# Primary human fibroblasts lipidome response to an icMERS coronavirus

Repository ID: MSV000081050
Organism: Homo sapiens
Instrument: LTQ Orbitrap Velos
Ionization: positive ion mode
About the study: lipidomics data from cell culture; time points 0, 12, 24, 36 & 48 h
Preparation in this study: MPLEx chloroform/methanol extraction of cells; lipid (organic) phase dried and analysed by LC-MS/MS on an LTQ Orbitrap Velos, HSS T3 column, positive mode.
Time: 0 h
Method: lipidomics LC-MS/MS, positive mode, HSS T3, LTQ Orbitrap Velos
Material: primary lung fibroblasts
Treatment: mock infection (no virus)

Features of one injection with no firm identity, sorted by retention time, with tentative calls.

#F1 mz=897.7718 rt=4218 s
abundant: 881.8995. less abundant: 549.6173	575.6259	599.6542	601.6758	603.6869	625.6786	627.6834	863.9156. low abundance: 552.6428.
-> Tentative composition C57H102NO6+. The selected precursor is its M+1 isotope peak.

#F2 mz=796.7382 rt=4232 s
abundant: 523.5833 [C36H75O+]	551.6080. less abundant: 537.5992 [C37H77O+]. low abundance: 495.5681	509.5804	579.6422.
-> Tentative composition C49H98NO6+.

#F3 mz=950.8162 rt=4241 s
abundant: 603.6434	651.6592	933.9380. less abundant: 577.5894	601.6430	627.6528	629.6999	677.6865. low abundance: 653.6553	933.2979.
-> Tentative composition C61H108NO6+. A better scan would help confirm this.

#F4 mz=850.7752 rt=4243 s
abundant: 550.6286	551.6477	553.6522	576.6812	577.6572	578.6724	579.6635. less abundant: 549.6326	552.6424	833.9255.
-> Tentative composition C53H102NO6+. The selected precursor is its M+2 isotope peak.

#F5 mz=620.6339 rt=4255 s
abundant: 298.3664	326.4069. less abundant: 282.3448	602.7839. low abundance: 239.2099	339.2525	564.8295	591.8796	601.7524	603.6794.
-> Composition C41H82NO2+; not identified further. A better scan would help confirm this. Some main peaks are unassigned, so the spectrum may be mixed.

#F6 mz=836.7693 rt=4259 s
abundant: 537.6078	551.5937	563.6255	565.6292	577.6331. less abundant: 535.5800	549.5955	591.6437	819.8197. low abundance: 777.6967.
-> Composition C52H102NO6+; not identified further. A better scan would help confirm this.

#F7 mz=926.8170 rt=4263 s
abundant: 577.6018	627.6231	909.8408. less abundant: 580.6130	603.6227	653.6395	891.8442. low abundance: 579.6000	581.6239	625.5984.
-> Tentative composition C59H108NO6+.

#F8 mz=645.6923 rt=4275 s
abundant: 95.0853 [C7H11+]	97.1010 [C7H13+]	109.1012 [C8H13+]	123.1170 [C9H15+]	137.1328 [C10H17+]	645.6881 [C45H89O+ precursor]. less abundant: 111.1166 [C8H15+]	141.1276 [C9H17O+]	151.1484 [C11H19+]	165.1640 [C12H21+].
-> Tentative composition C45H89O+. Estimated probability 0.56.

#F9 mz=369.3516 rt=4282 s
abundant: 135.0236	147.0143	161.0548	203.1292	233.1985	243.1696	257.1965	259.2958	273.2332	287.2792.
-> Composition C27H45+; not identified further. A better scan would help confirm this. Some main peaks are unassigned, so the spectrum may be mixed.

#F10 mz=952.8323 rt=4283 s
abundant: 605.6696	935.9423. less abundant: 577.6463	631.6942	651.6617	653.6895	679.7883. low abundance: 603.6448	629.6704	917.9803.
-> Tentative composition C61H110NO6+.

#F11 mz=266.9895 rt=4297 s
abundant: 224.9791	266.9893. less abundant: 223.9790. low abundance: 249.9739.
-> Likely inorganic or metal-containing ion. Estimated probability 0.80.

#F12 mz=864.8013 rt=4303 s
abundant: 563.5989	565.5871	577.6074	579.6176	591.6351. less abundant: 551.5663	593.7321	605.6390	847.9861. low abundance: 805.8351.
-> Tentative composition C54H106NO6+. A better scan would help confirm this.

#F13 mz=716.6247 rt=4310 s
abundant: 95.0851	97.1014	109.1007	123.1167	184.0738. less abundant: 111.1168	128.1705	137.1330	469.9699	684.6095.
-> Small ions: 137.1330 C10H17+, 123.1167 C9H15+, 111.1168 C8H15+, 109.1007 C8H13+, 97.1014 C7H13+, 95.0851 C7H11+.

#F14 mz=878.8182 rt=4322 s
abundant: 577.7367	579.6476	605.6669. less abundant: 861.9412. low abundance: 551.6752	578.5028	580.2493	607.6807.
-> Tentative composition C55H108NO6+.

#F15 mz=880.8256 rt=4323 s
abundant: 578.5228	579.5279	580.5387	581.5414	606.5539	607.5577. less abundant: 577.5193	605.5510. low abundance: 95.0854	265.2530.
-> Composition C55H108NO6+; not identified further. The selected precursor is its M+2 isotope peak.
